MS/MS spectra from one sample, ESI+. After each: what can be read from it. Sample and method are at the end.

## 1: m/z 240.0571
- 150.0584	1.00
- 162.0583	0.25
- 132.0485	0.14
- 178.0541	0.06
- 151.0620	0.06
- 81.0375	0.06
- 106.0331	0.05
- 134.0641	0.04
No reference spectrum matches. No confident formula. Eluted at 1.0 min.

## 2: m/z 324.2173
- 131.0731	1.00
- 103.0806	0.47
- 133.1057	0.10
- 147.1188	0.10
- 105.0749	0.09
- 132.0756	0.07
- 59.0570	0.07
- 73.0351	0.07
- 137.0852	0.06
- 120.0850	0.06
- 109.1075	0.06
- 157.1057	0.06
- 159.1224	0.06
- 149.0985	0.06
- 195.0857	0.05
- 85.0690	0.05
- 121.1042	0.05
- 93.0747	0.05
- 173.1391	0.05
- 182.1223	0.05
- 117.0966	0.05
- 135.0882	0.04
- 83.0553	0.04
Tentatively JA-L-Ile, CCC=CCC1C(=O)CCC1CC(=O)NC(C(=O)O)C(C)CC or a related isomer (C18H29NO4, [M+H]+). This scan alone may not settle the call. (p = 0.67). Eluted at 4.1 min.
Fragment ions: 147.1188: C11H15+ | 149.0985: C10H13O+
Structure candidates for C18H29NO4 [M+H]+, most likely first: JA-L-Ile, CCC=CCC1C(=O)CCC1CC(=O)NC(C(=O)O)C(C)CC, p=34% | CCC=CCC1C(=O)CCC1CC(=O)NC(CC(C)C)C(=O)O, p=11% | none of these, p=55%

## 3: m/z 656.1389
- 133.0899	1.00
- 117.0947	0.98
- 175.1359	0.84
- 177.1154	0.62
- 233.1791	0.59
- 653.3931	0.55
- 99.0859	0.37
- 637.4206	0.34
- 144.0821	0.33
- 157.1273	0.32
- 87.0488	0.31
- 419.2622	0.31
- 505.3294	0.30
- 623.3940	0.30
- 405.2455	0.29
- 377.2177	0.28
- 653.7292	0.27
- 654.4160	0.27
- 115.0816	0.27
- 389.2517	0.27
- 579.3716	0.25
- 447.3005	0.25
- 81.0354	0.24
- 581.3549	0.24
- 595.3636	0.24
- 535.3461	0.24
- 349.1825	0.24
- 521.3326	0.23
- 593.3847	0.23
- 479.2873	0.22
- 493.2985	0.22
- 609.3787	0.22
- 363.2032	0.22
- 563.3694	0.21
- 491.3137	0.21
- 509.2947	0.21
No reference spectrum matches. No confident formula. Eluted at 8.8 min.

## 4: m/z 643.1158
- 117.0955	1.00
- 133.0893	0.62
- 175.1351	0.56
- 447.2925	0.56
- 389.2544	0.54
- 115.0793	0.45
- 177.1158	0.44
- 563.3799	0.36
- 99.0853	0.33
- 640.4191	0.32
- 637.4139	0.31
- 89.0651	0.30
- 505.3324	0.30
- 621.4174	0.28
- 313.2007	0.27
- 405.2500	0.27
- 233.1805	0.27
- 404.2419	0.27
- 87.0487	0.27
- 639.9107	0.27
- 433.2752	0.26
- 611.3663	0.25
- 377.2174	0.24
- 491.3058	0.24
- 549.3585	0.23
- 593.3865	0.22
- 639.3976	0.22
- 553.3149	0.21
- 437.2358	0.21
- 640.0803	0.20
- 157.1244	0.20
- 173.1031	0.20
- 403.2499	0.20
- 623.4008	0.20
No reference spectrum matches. No confident formula. Eluted at 8.8 min.

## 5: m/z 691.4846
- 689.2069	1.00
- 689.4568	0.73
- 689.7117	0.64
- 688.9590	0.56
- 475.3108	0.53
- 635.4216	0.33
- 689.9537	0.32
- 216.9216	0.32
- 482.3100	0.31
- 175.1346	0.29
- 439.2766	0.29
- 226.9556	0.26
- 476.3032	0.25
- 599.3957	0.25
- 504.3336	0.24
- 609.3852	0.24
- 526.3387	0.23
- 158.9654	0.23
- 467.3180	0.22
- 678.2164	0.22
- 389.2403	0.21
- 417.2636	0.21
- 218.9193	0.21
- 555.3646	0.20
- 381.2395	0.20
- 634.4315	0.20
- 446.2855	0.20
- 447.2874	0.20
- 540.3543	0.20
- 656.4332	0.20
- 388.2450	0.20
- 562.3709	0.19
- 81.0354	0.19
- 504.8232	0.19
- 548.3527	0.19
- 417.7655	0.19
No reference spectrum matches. No confident formula. Mass differences fit C4H8 to 635.4216. Eluted at 11.8 min.

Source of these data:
Source: Mus musculus
Mass spectrometer: impact
Preparation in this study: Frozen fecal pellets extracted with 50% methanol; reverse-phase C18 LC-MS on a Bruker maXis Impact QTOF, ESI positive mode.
Material: feces
Time: day 90 post-infection
Latitude and longitude as deposited: 32.84 N, 117.26 W
Health: Chagas disease (infected)
Method: LC-MS C18 positive ESI, maXis Impact
Extract: 50% methanol
Infection phase: post
Treatment: Trypanosoma cruzi infection (CL+Luc)
